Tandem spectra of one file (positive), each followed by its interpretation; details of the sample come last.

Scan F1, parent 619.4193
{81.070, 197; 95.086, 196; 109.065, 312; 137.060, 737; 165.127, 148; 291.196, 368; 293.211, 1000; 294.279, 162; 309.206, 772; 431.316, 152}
Best ion formula, uncertain: C36H59O8+. Estimated probability 0.63. Observed at 365 s.
Peak formulas, by exact mass: 81.070 C6H9+; 95.086 C7H11+; 109.065 C7H9O+; 137.060 C8H9O2+; 165.127 C11H17O+; 291.196 C18H27O3+; 293.211 C18H29O3+; 309.206 C18H29O4+; 431.316 C27H43O4+

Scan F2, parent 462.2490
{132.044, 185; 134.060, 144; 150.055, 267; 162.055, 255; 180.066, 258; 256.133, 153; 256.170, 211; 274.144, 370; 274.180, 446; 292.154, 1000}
Best ion formula, uncertain: C25H36NO7+. A better scan would help confirm this. Estimated probability 0.67. Observed at 360 s.
Peak formulas, by exact mass: 132.044 C8H6NO+; 134.060 C8H8NO+; 150.055 C8H8NO2+; 162.055 C9H8NO2+; 180.066 C9H10NO3+; 256.133 C16H18NO2+; 256.170 C17H22NO+; 274.144 C16H20NO3+; 274.180 C17H24NO2+; 292.154 C16H22NO4+
Candidates for C25H35NO7 [M+H]+, with the chance of each: COC1CC23OCOC24C(OC(C)=O)C2C5(C)C=NC4C2(C(OC)CC5)C2CC1C(OC)C23: 12%; not listed: 88%

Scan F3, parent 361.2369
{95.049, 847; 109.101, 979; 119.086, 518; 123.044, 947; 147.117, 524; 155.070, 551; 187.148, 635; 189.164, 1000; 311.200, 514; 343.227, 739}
C22H33O4+; most likely C22H32O4 as [M+H]+. No structure assigned. Estimated probability 0.78. Observed at 361 s.
Peak formulas, by exact mass: 95.049 C6H7O+; 109.101 C8H13+; 119.086 C9H11+; 123.044 C7H7O2+; 147.117 C11H15+; 155.070 C8H11O3+; 187.148 C14H19+; 189.164 C14H21+; 311.200 C21H27O2+ loss of CH6O2; 343.227 C22H31O3+ loss of H2O

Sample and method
Species: Alternaria
Mass spectrometer: Q Exactive
Method: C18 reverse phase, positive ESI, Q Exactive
Extract: ethyl acetate
Time: 3 weeks
Material: fungal culture extract
Data set: Chemical and Genetic Fungal Diversity
Tags: LCMS, ALTERNARIA
